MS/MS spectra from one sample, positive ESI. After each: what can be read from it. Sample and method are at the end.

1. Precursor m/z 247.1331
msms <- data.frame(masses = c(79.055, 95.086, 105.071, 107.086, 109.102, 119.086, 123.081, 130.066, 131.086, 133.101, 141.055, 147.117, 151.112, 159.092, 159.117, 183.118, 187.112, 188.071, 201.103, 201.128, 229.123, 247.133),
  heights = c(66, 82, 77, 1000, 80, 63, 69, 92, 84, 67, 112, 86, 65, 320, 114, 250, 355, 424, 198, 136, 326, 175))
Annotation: Ion formula probably C15H19O3+. Eluted at 11.7 min.
Peak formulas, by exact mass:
79.055 C6H7+ loss of C9H12O3
95.086 C7H11+ loss of C8H8O3
105.071 C8H9+ loss of C7H10O3
107.086 C8H11+ loss of C7H8O3
109.102 C8H13+ loss of C7H6O3
119.086 C9H11+ loss of C6H8O3
123.081 C8H11O+ loss of C7H8O2
131.086 C10H11+ loss of C5H8O3
133.101 C10H13+ loss of C5H6O3
141.055 C7H9O3+ loss of C8H10
147.117 C11H15+ loss of C4H4O3
151.112 C10H15O+ loss of C5H4O2
159.117 C12H15+ loss of C3H4O3
183.118 C14H15+ loss of CH2O2 + H2O
187.112 C13H15O+ loss of C2H4O2
201.128 C14H17O+ loss of CH2O2
229.123 C15H17O2+ loss of H2O
247.133 C15H19O3+ (precursor)

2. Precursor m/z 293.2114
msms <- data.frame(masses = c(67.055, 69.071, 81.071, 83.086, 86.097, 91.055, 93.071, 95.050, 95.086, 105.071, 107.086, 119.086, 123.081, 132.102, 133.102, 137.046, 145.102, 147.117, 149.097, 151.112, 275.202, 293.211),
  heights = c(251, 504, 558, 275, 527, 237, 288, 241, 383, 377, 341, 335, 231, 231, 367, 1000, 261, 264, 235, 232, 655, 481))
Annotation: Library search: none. Formula: undetermined. Neutral losses: H2O to 275.202. Small ions: 147.117 C11H15+, 145.102 C11H13+, 133.102 C10H13+, 123.081 C8H11O+, 119.086 C9H11+, 107.086 C8H11+, 105.071 C8H9+, 95.086 C7H11+, 95.050 C6H7O+, 93.071 C7H9+, 91.055 C7H7+, 86.097 C5H12N+, 83.086 C6H11+, 81.071 C6H9+, 69.071 C5H9+, 67.055 C5H7+. Eluted at 11.7 min.

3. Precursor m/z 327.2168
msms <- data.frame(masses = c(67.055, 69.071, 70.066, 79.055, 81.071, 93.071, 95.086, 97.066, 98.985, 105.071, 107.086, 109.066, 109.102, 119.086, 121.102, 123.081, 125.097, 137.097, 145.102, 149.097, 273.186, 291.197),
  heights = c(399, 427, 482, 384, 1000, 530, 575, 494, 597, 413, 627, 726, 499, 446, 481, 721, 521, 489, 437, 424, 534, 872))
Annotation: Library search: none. Formula: undetermined. Neutral losses: 2 H2O to 291.197, 3 H2O to 273.186. Small ions: 123.081 C8H11O+, 121.102 C9H13+, 119.086 C9H11+, 109.102 C8H13+, 109.066 C7H9O+, 107.086 C8H11+, 105.071 C8H9+, 97.066 C6H9O+, 95.086 C7H11+, 93.071 C7H9+, 81.071 C6H9+, 79.055 C6H7+, 70.066 C4H8N+, 69.071 C5H9+, 67.055 C5H7+. Eluted at 11.7 min.

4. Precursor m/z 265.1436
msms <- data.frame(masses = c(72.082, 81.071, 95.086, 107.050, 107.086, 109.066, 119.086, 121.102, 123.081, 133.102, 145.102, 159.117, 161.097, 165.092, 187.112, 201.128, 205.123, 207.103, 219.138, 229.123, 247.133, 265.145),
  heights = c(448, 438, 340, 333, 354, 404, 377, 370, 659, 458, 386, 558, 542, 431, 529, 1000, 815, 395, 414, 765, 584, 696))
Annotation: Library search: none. Formula: undetermined. Neutral losses: H2O to 247.133, 2 H2O to 229.123, C2H4O2 to 205.123, CH2O2 + H2O to 201.128. Small ions: 159.117 C12H15+, 145.102 C11H13+, 133.102 C10H13+, 121.102 C9H13+, 119.086 C9H11+, 109.066 C7H9O+, 107.086 C8H11+, 107.050 C7H7O+, 95.086 C7H11+, 81.071 C6H9+, 72.082 C4H10N+. Eluted at 11.7 min.

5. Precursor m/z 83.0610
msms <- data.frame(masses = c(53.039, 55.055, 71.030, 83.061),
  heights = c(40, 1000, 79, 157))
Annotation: Ion C4H7N2+, likely [M+H]+ of C4H6N2; structure open. Eluted at 11.7 min.

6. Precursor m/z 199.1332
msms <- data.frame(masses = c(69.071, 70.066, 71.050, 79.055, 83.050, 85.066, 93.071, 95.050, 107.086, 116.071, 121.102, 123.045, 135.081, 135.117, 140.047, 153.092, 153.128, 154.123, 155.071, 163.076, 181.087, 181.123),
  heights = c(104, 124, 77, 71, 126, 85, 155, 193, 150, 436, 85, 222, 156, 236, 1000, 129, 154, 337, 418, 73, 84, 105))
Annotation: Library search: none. Formula: undetermined. Neutral losses: H2O to 181.123, CH2O2 to 153.128, C2H6O to 153.092, CH2O2 + H2O to 135.117. Small ions: 135.117 C10H15+, 121.102 C9H13+, 107.086 C8H11+, 95.050 C6H7O+, 93.071 C7H9+, 85.066 C5H9O+, 83.050 C5H7O+, 79.055 C6H7+, 71.050 C4H7O+, 69.071 C5H9+. Eluted at 11.7 min.

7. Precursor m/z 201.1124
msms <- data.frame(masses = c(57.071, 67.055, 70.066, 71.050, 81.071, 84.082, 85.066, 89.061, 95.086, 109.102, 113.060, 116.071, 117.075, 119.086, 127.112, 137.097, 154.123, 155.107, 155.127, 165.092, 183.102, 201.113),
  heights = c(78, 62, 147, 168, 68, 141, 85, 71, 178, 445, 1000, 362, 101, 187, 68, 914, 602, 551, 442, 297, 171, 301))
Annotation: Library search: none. Formula: undetermined. Neutral losses: H2O to 183.102, 2 H2O to 165.092, CH2O2 to 155.107, CH2O2 + H2O to 137.097. Small ions: 113.060 C6H9O2+, 109.102 C8H13+, 95.086 C7H11+, 89.061 C4H9O2+, 85.066 C5H9O+, 84.082 C5H10N+, 81.071 C6H9+, 71.050 C4H7O+, 70.066 C4H8N+, 67.055 C5H7+, 57.071 C4H9+. Eluted at 11.7 min.

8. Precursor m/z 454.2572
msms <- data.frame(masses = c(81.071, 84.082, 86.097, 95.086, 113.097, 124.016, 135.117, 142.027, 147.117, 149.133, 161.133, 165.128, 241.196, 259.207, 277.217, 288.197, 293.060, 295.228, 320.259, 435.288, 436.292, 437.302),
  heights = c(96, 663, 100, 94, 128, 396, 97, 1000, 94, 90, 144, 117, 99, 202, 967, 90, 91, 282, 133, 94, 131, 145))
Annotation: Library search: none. Ranked ion formulas (unconfirmed): C20H41NO8P+, score 0.33. Small ions: 161.133 C12H17+, 149.133 C11H17+, 147.117 C11H15+, 135.117 C10H15+, 113.097 C7H13O+, 95.086 C7H11+, 86.097 C5H12N+, 84.082 C5H10N+, 81.071 C6H9+. Eluted at 11.8 min.

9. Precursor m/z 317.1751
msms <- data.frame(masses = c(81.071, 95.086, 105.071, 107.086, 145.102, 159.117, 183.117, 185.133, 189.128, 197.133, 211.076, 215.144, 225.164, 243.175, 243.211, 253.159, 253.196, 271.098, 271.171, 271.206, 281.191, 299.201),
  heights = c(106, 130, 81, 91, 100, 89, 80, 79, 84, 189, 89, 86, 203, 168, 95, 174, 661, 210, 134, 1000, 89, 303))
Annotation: Composition C19H25O4+; not identified further. This ion alone may not settle the call. Eluted at 11.8 min.

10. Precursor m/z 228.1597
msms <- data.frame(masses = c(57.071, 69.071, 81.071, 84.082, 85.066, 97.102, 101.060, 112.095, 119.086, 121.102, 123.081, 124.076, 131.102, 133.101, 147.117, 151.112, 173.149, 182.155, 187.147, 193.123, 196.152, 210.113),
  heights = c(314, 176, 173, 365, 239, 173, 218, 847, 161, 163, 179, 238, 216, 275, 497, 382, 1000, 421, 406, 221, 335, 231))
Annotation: Ion C12H22NO3+, likely [M+H]+ of C12H21NO3; structure open. This scan alone may not settle the call. Eluted at 11.8 min.
Peak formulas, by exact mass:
57.071 C4H9+ loss of C8H13NO3
69.071 C5H9+ loss of C7H13NO3
81.071 C6H9+ loss of C6H13NO3
84.082 C5H10N+ loss of C7H12O3
85.066 C5H9O+ loss of C7H13NO2
97.102 C7H13+ loss of C5H9NO3
101.060 C5H9O2+ loss of C7H13NO
119.086 C9H11+ loss of C3H11NO3
121.102 C9H13+ loss of C3H9NO3
123.081 C8H11O+ loss of C4H11NO2
124.076 C7H10NO+ loss of C5H12O2
133.101 C10H13+ loss of C2H9NO3
147.117 C11H15+ loss of CH7NO3
151.112 C10H15O+ loss of C2H7NO2
182.155 C11H20NO+ loss of CH2O2
193.123 C12H17O2+ loss of H2O + NH3

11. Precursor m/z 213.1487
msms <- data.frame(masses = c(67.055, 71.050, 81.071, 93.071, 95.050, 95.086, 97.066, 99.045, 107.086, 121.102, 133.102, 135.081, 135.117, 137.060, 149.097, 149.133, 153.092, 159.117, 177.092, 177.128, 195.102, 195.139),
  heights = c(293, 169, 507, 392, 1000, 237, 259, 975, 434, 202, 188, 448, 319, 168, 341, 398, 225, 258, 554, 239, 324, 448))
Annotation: Ion C12H21O3+, likely [M+H]+ of C12H20O3; structure open. Eluted at 11.8 min.
Peak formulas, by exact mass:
67.055 C5H7+ loss of C7H14O3
71.050 C4H7O+ loss of C8H14O2
81.071 C6H9+ loss of C6H12O3
93.071 C7H9+ loss of C5H12O3
95.050 C6H7O+ loss of C6H14O2
95.086 C7H11+ loss of C5H10O3
97.066 C6H9O+ loss of C6H12O2
99.045 C5H7O2+ loss of C7H14O
107.086 C8H11+ loss of C4H10O3
121.102 C9H13+ loss of C3H8O3
133.102 C10H13+ loss of C2H8O3
135.081 C9H11O+ loss of C3H10O2
135.117 C10H15+ loss of C2H6O3
149.097 C10H13O+ loss of C2H8O2
149.133 C11H17+ loss of CH2O2 + H2O
153.092 C9H13O2+ loss of C3H8O
159.117 C12H15+ loss of 3 H2O
177.128 C12H17O+ loss of 2 H2O
195.139 C12H19O2+ loss of H2O

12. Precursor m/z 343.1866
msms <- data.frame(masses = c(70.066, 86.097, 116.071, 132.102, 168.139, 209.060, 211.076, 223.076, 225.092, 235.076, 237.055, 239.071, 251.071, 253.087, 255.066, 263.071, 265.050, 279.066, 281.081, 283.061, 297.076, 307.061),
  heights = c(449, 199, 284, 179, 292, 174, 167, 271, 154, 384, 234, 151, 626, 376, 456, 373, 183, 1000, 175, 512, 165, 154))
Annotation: Ion formula probably C16H27N2O6+. This scan alone may not settle the call. Much of the strong signal is not assigned to this ion. Eluted at 11.8 min.

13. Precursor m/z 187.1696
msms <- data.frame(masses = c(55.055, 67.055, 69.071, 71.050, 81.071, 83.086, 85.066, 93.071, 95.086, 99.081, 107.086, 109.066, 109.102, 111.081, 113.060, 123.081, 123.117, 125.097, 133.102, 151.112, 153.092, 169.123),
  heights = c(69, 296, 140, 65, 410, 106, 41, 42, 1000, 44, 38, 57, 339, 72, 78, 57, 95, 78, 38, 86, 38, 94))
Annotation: Ion C11H23O2+, likely [M+H]+ of C11H22O2; structure open. Eluted at 11.8 min.
Peak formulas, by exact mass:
55.055 C4H7+ loss of C7H16O2
67.055 C5H7+ loss of C6H16O2
69.071 C5H9+ loss of C6H14O2
71.050 C4H7O+ loss of C7H16O
81.071 C6H9+ loss of C5H14O2
83.086 C6H11+ loss of C5H12O2
85.066 C5H9O+ loss of C6H14O
93.071 C7H9+ loss of C4H14O2
95.086 C7H11+ loss of C4H12O2
99.081 C6H11O+ loss of C5H12O
109.102 C8H13+ loss of C3H10O2
123.117 C9H15+ loss of C2H8O2
125.097 C8H13O+ loss of C3H10O

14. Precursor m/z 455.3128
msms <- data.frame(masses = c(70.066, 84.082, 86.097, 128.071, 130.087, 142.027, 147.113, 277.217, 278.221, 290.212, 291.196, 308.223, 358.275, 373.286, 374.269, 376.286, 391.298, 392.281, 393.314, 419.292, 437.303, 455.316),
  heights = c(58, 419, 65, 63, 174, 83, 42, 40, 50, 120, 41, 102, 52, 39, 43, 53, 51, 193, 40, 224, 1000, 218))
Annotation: Ion C24H43N2O6+, likely [M+H]+ of C24H42N2O6; structure open. Eluted at 11.8 min.
Peak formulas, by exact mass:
70.066 C4H8N+
84.082 C5H10N+
86.097 C5H12N+
128.071 C6H10NO2+
130.087 C6H12NO2+
147.113 C6H15N2O2+
277.217 C18H29O2+ loss of C6H14N2O4
290.212 C18H28NO2+ loss of C6H15NO4
291.196 C18H27O3+ loss of C6H16N2O3
308.223 C18H30NO3+ loss of C6H13NO3
358.275 C23H36NO2+ loss of CH7NO4
374.269 C23H36NO3+ loss of CH7NO3
376.286 C23H38NO3+ loss of CH5NO3
391.298 C23H39N2O3+ loss of CH2O2 + H2O
392.281 C23H38NO4+ loss of CH5NO2
419.292 C24H39N2O4+ loss of 2 H2O
437.303 C24H41N2O5+ loss of H2O
455.316 C24H43N2O6+ (precursor)

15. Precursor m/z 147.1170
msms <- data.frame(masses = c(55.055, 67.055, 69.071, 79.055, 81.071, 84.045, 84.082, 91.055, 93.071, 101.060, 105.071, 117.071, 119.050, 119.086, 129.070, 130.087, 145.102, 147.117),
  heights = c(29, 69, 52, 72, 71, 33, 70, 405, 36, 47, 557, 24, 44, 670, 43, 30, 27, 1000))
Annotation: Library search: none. Formula: undetermined. Neutral losses: C2H4 to 119.086, C3H6 to 105.071, C4H8 to 91.055, C5H8 to 79.055. Small ions: 119.086 C9H11+, 105.071 C8H9+, 93.071 C7H9+, 91.055 C7H7+, 81.071 C6H9+, 79.055 C6H7+, 69.071 C5H9+, 67.055 C5H7+. Eluted at 11.8 min.

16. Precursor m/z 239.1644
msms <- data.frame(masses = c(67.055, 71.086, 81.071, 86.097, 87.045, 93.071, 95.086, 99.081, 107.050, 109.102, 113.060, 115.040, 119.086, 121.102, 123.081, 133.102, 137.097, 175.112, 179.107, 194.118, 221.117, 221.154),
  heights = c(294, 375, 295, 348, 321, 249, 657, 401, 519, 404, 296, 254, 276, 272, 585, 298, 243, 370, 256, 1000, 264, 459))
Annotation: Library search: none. Formula: undetermined. Neutral losses: H2O to 221.154. Small ions: 133.102 C10H13+, 121.102 C9H13+, 119.086 C9H11+, 115.040 C5H7O3+, 113.060 C6H9O2+, 109.102 C8H13+, 107.050 C7H7O+, 99.081 C6H11O+, 95.086 C7H11+, 93.071 C7H9+, 87.045 C4H7O2+, 86.097 C5H12N+, 81.071 C6H9+, 71.086 C5H11+, 67.055 C5H7+. Eluted at 11.8 min.

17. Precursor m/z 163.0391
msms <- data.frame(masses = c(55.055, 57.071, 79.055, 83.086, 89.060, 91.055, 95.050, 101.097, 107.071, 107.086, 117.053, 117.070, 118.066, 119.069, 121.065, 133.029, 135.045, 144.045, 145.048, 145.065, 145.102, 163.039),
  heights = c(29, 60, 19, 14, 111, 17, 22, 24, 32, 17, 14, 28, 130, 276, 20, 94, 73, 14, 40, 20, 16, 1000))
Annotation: Ion formula probably C9H7O3+. This scan alone may not settle the call. Eluted at 11.8 min.

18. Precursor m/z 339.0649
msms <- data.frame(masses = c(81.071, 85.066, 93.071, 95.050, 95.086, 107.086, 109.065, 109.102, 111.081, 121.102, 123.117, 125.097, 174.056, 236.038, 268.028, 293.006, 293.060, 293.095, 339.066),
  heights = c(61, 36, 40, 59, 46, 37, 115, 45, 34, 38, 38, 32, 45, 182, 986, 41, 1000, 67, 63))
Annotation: Ion C14H15N2O6S+, likely [M+H]+ of C14H14N2O6S; structure open. Eluted at 11.8 min.
Peak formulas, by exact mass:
81.071 C6H9+
93.071 C7H9+
95.050 C6H7O+
95.086 C7H11+
109.065 C7H9O+
174.056 C10H8NO2+ loss of C4H7NO4S
236.038 C11H10NO3S+ loss of C3H5NO3
268.028 C11H10NO5S+ loss of C3H5NO
293.060 C13H13N2O4S+ loss of CH2O2
339.066 C14H15N2O6S+ (precursor)

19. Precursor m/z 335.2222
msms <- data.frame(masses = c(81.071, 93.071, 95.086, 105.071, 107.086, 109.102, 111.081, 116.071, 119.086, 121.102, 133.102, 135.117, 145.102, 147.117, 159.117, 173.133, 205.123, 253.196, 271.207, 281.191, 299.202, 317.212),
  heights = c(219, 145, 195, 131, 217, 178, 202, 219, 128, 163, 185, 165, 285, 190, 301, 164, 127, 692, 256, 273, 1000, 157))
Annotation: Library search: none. Formula: undetermined. Neutral losses: H2O to 317.212, 2 H2O to 299.202, 3 H2O to 281.191, CH2O2 + H2O to 271.207. Small ions: 173.133 C13H17+, 159.117 C12H15+, 147.117 C11H15+, 145.102 C11H13+, 135.117 C10H15+, 133.102 C10H13+, 121.102 C9H13+, 119.086 C9H11+, 116.071 C5H10NO2+, 111.081 C7H11O+, 109.102 C8H13+, 107.086 C8H11+, 105.071 C8H9+, 95.086 C7H11+, 93.071 C7H9+, 81.071 C6H9+. Eluted at 11.9 min.

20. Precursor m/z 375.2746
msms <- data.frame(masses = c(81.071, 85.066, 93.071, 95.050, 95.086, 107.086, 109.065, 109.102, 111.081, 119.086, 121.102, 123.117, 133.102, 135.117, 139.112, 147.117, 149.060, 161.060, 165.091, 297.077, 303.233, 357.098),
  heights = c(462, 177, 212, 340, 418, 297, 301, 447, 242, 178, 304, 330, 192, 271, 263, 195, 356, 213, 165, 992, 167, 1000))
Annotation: Ion C20H39O6+, likely [M+H]+ of C20H38O6; structure open. Eluted at 11.9 min.
Peak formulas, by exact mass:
81.071 C6H9+
85.066 C5H9O+
93.071 C7H9+
95.050 C6H7O+
95.086 C7H11+
107.086 C8H11+
109.065 C7H9O+
109.102 C8H13+
111.081 C7H11O+
119.086 C9H11+
121.102 C9H13+
123.117 C9H15+
133.102 C10H13+
135.117 C10H15+
139.112 C9H15O+
147.117 C11H15+
149.060 C9H9O2+
161.060 C10H9O2+
165.091 C10H13O2+
303.233 C20H31O2+ loss of H8O4

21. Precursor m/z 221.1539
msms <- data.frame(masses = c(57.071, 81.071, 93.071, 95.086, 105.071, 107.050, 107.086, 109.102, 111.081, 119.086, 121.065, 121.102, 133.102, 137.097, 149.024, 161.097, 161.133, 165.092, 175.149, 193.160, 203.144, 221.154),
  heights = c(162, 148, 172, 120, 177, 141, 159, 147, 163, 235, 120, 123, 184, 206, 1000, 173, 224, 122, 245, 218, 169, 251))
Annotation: Composition C14H21O2+; not identified further. Eluted at 11.9 min.
Peak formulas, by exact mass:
57.071 C4H9+ loss of C10H12O2
81.071 C6H9+ loss of C8H12O2
93.071 C7H9+ loss of C7H12O2
95.086 C7H11+ loss of C7H10O2
105.071 C8H9+ loss of C6H12O2
107.050 C7H7O+ loss of C7H14O
107.086 C8H11+ loss of C6H10O2
109.102 C8H13+ loss of C6H8O2
111.081 C7H11O+ loss of C7H10O
119.086 C9H11+ loss of C5H10O2
121.065 C8H9O+ loss of C6H12O
121.102 C9H13+ loss of C5H8O2
133.102 C10H13+ loss of C4H8O2
137.097 C9H13O+ loss of C5H8O
161.097 C11H13O+ loss of C3H8O
161.133 C12H17+ loss of C2H4O2
165.092 C10H13O2+ loss of C4H8
175.149 C13H19+ loss of CH2O2
193.160 C13H21O+ loss of CO
203.144 C14H19O+ loss of H2O
221.154 C14H21O2+ (precursor)

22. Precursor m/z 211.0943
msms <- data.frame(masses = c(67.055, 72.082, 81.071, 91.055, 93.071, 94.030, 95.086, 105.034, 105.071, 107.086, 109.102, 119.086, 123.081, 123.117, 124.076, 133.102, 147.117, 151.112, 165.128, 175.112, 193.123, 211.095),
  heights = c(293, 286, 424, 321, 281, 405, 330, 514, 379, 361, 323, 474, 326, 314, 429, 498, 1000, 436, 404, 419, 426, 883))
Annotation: Ion C9H16NaO4+, likely [M+Na]+ of C9H16O4; structure open. This ion alone may not settle the call. Eluted at 11.9 min.
Peak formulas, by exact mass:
67.055 C5H7+ loss of C4H9NaO4
81.071 C6H9+ loss of C3H7NaO4
91.055 C7H7+ loss of C2H9NaO4
93.071 C7H9+ loss of C2H7NaO4
95.086 C7H11+ loss of C2H5NaO4
105.034 C7H5O+ loss of C2H11NaO3
105.071 C8H9+ loss of CH7NaO4
107.086 C8H11+ loss of CH5NaO4
109.102 C8H13+ loss of CH3NaO4
119.086 C9H11+ loss of H5NaO4
123.081 C8H11O+ loss of CH5NaO3
211.095 C9H16NaO4+ (precursor)

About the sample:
Organism or sample type: Mus musculus
Instrument: Q-Exactive
Study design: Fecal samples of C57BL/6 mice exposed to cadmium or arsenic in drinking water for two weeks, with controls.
Method: nanoLC Q-Exactive positive DDA
Material: feces
Medium: drinking water
Time: 2 weeks exposure
Strain: C57BL/6
Study: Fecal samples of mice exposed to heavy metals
